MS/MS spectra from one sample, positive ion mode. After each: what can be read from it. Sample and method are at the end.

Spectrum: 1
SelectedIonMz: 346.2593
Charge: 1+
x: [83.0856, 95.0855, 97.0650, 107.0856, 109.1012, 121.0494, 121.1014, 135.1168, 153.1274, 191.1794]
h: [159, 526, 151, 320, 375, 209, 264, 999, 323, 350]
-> C18H36NO5+; most likely C18H32O5 as [M+NH4]+. No structure assigned. Estimated probability 0.74. tR 4.5 min.
Peak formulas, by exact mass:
- m/z 153.1274 C10H17O+
- m/z 135.1168 C10H15+
- m/z 121.1014 C9H13+
- m/z 121.0494 C4H9O4+
- m/z 109.1012 C8H13+
- m/z 107.0856 C8H11+
- m/z 97.0650 C6H9O+
- m/z 95.0855 C7H11+
- m/z 83.0856 C6H11+

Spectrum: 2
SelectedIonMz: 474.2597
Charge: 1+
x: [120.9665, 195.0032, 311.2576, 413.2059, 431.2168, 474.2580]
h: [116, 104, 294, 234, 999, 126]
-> A weak lead: LPE 16:1, C21H42NO7P, [M+Na]+. Estimated probability 0.52. tR 4.5 min.
Peak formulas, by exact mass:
- m/z 474.2580 C21H42NNaO7P+ (precursor)
- m/z 431.2168 C19H37NaO7P+ loss of C2H5N
- m/z 413.2059 C19H35NaO6P+ loss of C2H7NO
- m/z 311.2576 C19H35O3+
- m/z 195.0032 C3H9NaO6P+

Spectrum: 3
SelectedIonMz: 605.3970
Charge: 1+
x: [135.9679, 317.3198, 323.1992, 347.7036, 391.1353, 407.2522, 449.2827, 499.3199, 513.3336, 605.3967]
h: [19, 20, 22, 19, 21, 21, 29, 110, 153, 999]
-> C40H54NaO3+; most likely C40H54O3 as [M+Na]+. No structure assigned. This ion alone may not settle the call. Estimated probability 0.89. tR 9.0 min.
Peak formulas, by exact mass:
- m/z 605.3967 C40H54NaO3+ (precursor)
- m/z 513.3336 C33H46NaO3+ loss of C7H8
- m/z 317.3198 C23H41+

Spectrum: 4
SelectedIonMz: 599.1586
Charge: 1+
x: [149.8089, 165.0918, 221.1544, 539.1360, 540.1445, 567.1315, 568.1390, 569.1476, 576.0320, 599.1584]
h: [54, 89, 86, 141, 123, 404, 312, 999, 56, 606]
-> Losses from the precursor: CH2O to 569.1476, CH4O to 567.1315, C2H4O2 to 539.1360. Low-mass fragments fit 165.0918 C10H13O2+. tR 5.2 min.

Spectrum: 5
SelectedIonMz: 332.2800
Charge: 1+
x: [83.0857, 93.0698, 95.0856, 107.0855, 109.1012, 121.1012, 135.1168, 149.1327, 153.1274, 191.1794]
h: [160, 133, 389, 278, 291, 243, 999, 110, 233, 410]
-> C18H38NO4+; most likely C18H34O4 as [M+NH4]+. No structure assigned. Estimated probability 0.89. tR 4.4 min.
Candidates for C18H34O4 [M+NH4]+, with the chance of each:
- CC(C)CC(C)(C#CC(C)(CC(C)C)OCCO)OCCO: 0.29
- not listed: 0.71
Peak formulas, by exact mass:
- m/z 153.1274 C10H17O+
- m/z 149.1327 C11H17+
- m/z 135.1168 C10H15+
- m/z 121.1012 C9H13+
- m/z 109.1012 C8H13+
- m/z 107.0855 C8H11+
- m/z 95.0856 C7H11+
- m/z 93.0698 C7H9+
- m/z 83.0857 C6H11+

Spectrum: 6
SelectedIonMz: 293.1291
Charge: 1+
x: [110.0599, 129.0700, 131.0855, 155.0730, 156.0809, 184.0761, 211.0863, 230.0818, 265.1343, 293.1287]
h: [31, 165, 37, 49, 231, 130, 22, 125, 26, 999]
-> Candidate ion formulas, none certain: C18H17N2O2+ (score 0.75, explains 83%). If right, neutral C18H16N2O2, [M+H]+. Under C18H17N2O2+: main product ions: 265.1343 C17H17N2O+, 211.0863 C13H11N2O+, 184.0761 C12H10NO+, 156.0809 C11H10N+, 131.0855 C10H11+, 129.0700 C10H9+, 110.0599 C6H8NO+. Losses from the precursor: CO to 265.1343. tR 5.3 min.

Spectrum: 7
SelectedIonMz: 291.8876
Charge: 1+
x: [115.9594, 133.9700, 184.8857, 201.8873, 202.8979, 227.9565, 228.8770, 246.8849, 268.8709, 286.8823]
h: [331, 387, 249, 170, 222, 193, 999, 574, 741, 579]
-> Reads as inorganic or metal-containing ion. Estimated probability 0.80. tR 13.8 min.

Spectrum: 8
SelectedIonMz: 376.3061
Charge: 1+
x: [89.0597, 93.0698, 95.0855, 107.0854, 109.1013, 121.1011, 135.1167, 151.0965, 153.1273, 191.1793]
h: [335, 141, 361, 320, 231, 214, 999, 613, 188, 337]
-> C20H42NO5+; most likely C20H38O5 as [M+NH4]+. No structure assigned. Estimated probability 0.89. tR 4.4 min.
Peak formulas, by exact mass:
- m/z 191.1793 C14H23+
- m/z 153.1273 C10H17O+
- m/z 151.0965 C6H15O4+
- m/z 135.1167 C10H15+
- m/z 121.1011 C9H13+
- m/z 109.1013 C8H13+
- m/z 107.0854 C8H11+
- m/z 95.0855 C7H11+
- m/z 93.0698 C7H9+

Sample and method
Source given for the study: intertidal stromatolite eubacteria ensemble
Acquired on: Q Exactive
Preparation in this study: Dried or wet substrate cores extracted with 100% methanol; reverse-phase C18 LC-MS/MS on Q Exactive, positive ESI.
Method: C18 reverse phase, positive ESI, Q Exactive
Material: stromatolite substrate core
Time: day 2
Extract: methanol (100%)
Setting: Middle of pool
Core depth: 1-2cm
Title: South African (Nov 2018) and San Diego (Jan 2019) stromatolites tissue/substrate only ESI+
